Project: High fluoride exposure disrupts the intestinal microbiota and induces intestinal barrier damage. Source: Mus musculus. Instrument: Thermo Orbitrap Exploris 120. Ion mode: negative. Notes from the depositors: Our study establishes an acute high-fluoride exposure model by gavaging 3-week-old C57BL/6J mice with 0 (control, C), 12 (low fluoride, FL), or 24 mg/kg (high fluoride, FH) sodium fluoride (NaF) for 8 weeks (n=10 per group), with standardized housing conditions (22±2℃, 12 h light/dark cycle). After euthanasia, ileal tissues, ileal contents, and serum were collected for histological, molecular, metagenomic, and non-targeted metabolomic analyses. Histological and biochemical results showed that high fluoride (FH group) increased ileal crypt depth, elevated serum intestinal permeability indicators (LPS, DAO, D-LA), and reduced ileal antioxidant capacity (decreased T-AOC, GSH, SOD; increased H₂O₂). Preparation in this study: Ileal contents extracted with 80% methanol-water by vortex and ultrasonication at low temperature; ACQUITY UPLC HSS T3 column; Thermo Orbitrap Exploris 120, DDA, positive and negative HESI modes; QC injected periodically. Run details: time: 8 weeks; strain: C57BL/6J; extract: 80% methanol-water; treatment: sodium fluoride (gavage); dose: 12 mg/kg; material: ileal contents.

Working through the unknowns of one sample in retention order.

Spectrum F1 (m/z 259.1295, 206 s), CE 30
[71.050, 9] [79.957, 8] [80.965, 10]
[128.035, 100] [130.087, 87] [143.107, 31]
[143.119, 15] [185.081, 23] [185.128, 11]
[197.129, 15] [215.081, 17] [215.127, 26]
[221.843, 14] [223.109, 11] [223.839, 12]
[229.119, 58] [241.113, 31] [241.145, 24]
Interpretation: [M-H]- of C11H20N2O5; a weak lead is gamma-Glutamylleucine, CC(C)CC(NC(=O)CCC(N)C(=O)O)C(=O)O or something close to it. Likely class: Carboxylic acids and derivatives. The spectrum may be mixed.
Candidates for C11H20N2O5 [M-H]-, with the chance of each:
- gamma-Glu-Ile, CCC(C)C(NC(=O)CCC(N)C(=O)O)C(=O)O 0.30
- gamma-Glutamylleucine, CC(C)CC(NC(=O)CCC(N)C(=O)O)C(=O)O 0.30
- Glu-Leu, CC(C)CC(NC(=O)C(N)CCC(=O)O)C(=O)O 0.06
- not listed 0.34
Fragment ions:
- 229.119 C10H17N2O4- (CH2O lost)
- 223.109 C11H15N2O3- (2 H2O lost)
- 197.129 C10H17N2O2- (CH2O3 lost)
- 185.128 C9H17N2O2- (C2H2O3 lost)
- 185.081 C9H13O4- (C2H6N2O lost)
- 143.119 C7H15N2O- (C4H4O4 lost)
- 143.107 C8H15O2- (C3H4N2O3 lost)
- 130.087 C6H12NO2- (C5H7NO3 lost)
- 128.035 C5H6NO3- (C6H13NO2 lost)
- 71.050 C4H7O- (C7H12N2O4 lost)

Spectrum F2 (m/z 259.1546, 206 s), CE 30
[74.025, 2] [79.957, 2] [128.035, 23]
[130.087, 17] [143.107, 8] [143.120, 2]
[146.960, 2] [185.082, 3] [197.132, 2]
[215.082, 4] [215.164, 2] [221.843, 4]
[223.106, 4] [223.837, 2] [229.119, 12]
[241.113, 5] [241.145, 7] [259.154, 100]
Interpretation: Tentative composition C13H23O5-. The spectrum may be mixed.

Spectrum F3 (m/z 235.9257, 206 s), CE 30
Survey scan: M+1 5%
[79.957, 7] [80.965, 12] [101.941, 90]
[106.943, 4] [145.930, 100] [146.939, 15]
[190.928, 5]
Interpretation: Reads as inorganic or metal-containing ion.

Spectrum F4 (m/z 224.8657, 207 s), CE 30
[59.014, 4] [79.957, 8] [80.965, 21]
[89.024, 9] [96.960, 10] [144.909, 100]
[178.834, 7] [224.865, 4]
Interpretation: Reads as inorganic or metal-containing ion.

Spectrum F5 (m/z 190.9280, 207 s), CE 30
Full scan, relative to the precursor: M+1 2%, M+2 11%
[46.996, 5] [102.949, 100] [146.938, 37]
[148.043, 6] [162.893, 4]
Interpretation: Reads as inorganic or metal-containing ion.

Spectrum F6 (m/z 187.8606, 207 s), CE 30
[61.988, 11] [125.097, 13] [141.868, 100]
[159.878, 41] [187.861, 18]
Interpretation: Reads as inorganic or metal-containing ion.

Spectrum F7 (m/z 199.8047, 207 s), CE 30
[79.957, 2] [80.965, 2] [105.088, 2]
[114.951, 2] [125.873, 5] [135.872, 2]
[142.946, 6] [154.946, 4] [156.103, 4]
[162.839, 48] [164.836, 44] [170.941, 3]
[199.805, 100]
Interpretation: Reads as inorganic or metal-containing ion.

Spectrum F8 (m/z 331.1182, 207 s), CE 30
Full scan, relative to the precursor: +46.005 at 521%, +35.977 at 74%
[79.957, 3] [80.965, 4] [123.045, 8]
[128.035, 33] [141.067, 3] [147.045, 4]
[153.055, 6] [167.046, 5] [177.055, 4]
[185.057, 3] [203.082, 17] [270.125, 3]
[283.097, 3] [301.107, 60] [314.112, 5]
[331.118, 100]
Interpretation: Mass differences fit CH2O to 301.107.

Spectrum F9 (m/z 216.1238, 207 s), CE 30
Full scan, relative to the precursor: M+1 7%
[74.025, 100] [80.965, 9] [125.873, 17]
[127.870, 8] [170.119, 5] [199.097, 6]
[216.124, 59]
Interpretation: Likely formula C10H19NO4 ([M-H]-, ion C10H18NO4-). Likely class: Carboxylic acids and derivatives. A better scan would help confirm this.
Candidates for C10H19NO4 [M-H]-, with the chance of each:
- 2-(8-hydroxyoctanoylamino)acetic acid, O=C(O)CNC(=O)CCCCCCCO (in silico) 0.11
- not listed 0.89
Fragment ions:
- 216.124 C10H18NO4- precursor
- 199.097 C10H15O4- (NH3 lost)
- 74.025 C2H4NO2- (C8H14O2 lost)

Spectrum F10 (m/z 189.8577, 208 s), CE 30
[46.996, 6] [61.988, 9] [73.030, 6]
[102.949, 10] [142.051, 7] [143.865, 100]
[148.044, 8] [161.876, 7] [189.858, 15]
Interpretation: Unknown.

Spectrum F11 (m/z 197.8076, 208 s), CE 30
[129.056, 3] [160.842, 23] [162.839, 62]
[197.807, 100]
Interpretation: Reads as inorganic or metal-containing ion.

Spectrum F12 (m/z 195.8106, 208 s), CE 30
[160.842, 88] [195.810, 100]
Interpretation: Reads as inorganic or metal-containing ion.

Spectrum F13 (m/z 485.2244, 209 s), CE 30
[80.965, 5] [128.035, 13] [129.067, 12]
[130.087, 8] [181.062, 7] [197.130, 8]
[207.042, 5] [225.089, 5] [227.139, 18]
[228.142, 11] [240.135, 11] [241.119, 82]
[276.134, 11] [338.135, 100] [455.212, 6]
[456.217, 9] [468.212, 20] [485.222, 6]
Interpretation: Likely formula C21H34N4O9 ([M-H]-, ion C21H33N4O9-). A better scan would help confirm this.
Fragment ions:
- 485.222 C21H33N4O9- precursor
- 338.135 C15H20N3O6- (C6H13NO3 lost)
- 241.119 C11H17N2O4-
- 240.135 C11H18N3O3-
- 227.139 C11H19N2O3-
- 225.089 C10H13N2O4-
- 207.042 C9H7N2O4-
- 197.130 C10H17N2O2-
- 181.062 C8H9N2O3-
- 130.087 C6H12NO2-
- 129.067 C5H9N2O2-
- 128.035 C5H6NO3-

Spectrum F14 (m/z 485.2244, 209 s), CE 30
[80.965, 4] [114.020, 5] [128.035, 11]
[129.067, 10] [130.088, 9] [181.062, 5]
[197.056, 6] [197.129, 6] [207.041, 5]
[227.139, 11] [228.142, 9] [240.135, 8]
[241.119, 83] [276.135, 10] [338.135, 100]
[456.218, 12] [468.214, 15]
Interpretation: Likely formula C21H34N4O9 ([M-H]-, ion C21H33N4O9-). A better scan would help confirm this.
Fragment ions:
- 338.135 C15H20N3O6- (C6H13NO3 lost)
- 276.135 C14H18N3O3-
- 241.119 C11H17N2O4-
- 240.135 C11H18N3O3-
- 227.139 C11H19N2O3-
- 207.041 C9H7N2O4-
- 197.129 C10H17N2O2-
- 197.056 C8H9N2O4-
- 181.062 C8H9N2O3-
- 130.088 C6H12NO2-
- 129.067 C5H9N2O2-
- 128.035 C5H6NO3-
- 114.020 C4H4NO3-

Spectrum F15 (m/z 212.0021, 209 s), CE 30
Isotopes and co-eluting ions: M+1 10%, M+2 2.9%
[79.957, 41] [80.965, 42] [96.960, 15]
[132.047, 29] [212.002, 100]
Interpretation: [M-H]- of C8H7NO4S; best candidate, uncertain: Indoxyl sulfate, O=S(=O)(O)Oc1c[nH]c2ccccc12. Likely class: Organic sulfuric acids and derivatives.
Candidates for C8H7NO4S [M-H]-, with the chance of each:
- Indoxyl sulfate, O=S(=O)(O)Oc1c[nH]c2ccccc12 0.64
- O=S(=O)(O)Oc1ccc2[nH]ccc2c1 (in silico) 0.03
- not listed 0.33
Fragment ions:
- 212.002 C8H6NO4S- precursor
- 96.960 HO4S- (C8H5N lost)
- 80.965 HO3S- (C8H5NO lost)
